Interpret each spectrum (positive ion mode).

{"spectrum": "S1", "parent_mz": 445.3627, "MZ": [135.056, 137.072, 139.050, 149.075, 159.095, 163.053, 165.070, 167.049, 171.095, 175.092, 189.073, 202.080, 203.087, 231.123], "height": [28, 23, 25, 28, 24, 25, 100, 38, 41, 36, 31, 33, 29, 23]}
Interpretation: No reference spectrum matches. No formula scored well. Fragments with one fitting formula: 139.050 C6H7N2O2+. RT = 7.0 min

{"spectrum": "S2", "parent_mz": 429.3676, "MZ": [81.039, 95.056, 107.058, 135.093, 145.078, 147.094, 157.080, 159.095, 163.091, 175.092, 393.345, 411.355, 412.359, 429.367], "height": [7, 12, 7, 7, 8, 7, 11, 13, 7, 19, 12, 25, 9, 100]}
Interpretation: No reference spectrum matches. No formula scored well. Neutral losses: H2O to 411.355, 2 H2O to 393.345. RT = 7.0 min

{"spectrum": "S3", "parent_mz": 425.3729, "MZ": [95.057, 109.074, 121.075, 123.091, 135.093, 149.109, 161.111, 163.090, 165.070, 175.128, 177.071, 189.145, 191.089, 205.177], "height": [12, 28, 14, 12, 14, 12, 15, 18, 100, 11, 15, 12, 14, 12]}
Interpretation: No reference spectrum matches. No formula scored well. Fragments with one fitting formula: 165.070 C13H9+. RT = 7.4 min

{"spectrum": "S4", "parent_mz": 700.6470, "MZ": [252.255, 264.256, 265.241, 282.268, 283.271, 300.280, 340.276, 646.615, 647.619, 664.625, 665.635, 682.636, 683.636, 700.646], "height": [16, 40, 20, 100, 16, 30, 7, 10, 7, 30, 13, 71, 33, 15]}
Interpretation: Ion formula probably C42H86NO6+. A better scan would help confirm this. RT = 7.3 min

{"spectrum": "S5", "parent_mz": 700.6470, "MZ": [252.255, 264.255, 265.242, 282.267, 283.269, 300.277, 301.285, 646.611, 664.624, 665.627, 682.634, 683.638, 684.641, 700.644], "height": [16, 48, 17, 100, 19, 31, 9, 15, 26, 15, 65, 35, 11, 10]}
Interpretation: Ion formula probably C42H86NO6+. A better scan would help confirm this. Much of the strong signal is not assigned to this ion. RT = 7.3 min

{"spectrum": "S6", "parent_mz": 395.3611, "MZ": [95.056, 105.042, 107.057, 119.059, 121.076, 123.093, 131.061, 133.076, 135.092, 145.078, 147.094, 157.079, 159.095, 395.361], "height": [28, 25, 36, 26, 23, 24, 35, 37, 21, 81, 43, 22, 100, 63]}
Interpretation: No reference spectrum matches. No formula scored well. Fragments with one fitting formula: 135.092 C8H11N2+, 133.076 C8H9N2+, 121.076 C7H9N2+. RT = 6.9 min

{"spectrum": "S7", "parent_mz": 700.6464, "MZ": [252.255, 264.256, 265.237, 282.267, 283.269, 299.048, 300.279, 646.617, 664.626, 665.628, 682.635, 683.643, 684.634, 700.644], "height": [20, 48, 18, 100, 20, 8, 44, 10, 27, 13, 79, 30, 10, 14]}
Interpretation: Ion formula probably C42H86NO6+. A better scan would help confirm this. RT = 7.3 min

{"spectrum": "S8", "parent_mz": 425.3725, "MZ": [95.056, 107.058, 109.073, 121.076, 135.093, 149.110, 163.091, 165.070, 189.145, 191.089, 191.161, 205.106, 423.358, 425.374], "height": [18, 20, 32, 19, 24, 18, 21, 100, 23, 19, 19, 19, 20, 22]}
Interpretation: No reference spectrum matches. No formula scored well. Fragments with one fitting formula: 165.070 C13H9+, 121.076 C7H9N2+. RT = 7.4 min

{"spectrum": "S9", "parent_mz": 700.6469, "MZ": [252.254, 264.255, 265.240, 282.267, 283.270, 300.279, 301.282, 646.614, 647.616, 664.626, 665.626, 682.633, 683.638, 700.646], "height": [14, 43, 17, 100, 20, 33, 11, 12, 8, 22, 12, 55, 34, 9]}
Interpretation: Ion formula probably C42H86NO6+. A better scan would help confirm this. Much of the strong signal is not assigned to this ion. RT = 7.3 min

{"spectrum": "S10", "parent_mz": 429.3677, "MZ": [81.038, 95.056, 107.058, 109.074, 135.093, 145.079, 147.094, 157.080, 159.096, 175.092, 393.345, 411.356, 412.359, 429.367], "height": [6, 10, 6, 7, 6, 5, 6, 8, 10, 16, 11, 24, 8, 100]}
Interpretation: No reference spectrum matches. No formula scored well. Neutral losses: H2O to 411.356, 2 H2O to 393.345. RT = 6.9 min

{"spectrum": "S11", "parent_mz": 885.5569, "MZ": [437.190, 473.226, 515.242, 516.249, 547.267, 575.264, 576.268, 593.273, 825.536, 826.537, 827.556, 869.562, 870.573, 885.557], "height": [2, 3, 8, 2, 5, 29, 10, 2, 3, 2, 2, 3, 2, 100], "ion": ["C33H25O+", "C37H29+", "C32H35O6+", "C30H34N3O5+", "C31H37N3O6+•", "C35H35N4O4+", "", "", "", "", "", "", "", "C55H73N4O6+ (precursor)"]}
Interpretation: Ion formula probably C55H73N4O6+. The call may need more than this one scan. RT = 7.1 min.
Structure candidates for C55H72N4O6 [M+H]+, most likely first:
- Pheophytin-b, C=Cc1c(C)c2cc3nc(c4c5[nH]c(cc6nc(cc1[nH]2)C(C=O)=C6CC)c(C)c5C(=O)C4C(=O)OC)C(CCC(=O)OCC=C(C)CCCC(C)CCCC(C)CCCC(C)C)C3C 0.08
- C=CC1=C(C)C2=NC1=CC1=NC(=CC3=NC4=C(C5=NC(=C2)C(C)C5CCC(=O)OCC=C(C)CCCC(C)CCCC(C)CCCC(C)C)C(O)(C(=O)OC)C(=O)C4=C3C)C(CC)=C1C 0.04
- CCC1=C(C)c2cc3[nH]c(cc4nc(c5c6[nH]c(cc1n2)c(C)c6C(O)=C5C(=O)OC)C(CCC(=O)OCC=C(C)CCCC(C)CCCC(C)CCCC(C)C)=C4C)c(C)c3C(C)=O 0.03
- something else 0.85

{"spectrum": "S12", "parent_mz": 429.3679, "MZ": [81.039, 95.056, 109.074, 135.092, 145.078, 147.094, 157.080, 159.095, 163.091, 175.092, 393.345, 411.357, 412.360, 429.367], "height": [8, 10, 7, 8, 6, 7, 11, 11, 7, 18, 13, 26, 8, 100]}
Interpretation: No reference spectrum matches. No formula scored well. Neutral losses: H2O to 411.357. Fragments with one fitting formula: 135.092 C8H11N2+. RT = 7.0 min

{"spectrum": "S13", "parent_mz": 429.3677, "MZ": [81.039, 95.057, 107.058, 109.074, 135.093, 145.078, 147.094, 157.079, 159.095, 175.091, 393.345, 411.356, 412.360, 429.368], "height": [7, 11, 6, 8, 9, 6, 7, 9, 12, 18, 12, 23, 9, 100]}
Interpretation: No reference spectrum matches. No formula scored well. Neutral losses: H2O to 411.356, 2 H2O to 393.345. RT = 7.0 min

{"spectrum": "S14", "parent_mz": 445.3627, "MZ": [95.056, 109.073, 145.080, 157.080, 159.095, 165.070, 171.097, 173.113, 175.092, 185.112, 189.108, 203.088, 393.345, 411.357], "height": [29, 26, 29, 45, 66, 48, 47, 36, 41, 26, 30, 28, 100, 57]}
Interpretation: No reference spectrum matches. No formula scored well. Fragments with one fitting formula: 165.070 C13H9+. RT = 7.0 min

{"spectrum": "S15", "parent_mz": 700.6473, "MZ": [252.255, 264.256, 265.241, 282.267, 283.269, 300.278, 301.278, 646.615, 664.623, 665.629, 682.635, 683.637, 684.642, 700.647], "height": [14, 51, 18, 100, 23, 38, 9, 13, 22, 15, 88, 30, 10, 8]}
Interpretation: Ion formula probably C42H86NO6+. A better scan would help confirm this. Much of the strong signal is not assigned to this ion. RT = 7.4 min

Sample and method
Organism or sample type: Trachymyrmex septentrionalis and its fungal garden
MS platform: impact HD
Extract: dichloromethane:methanol 2:1
Latitude and longitude as deposited: 35.86 N, 78.76 W
Material: fungus garden
Title: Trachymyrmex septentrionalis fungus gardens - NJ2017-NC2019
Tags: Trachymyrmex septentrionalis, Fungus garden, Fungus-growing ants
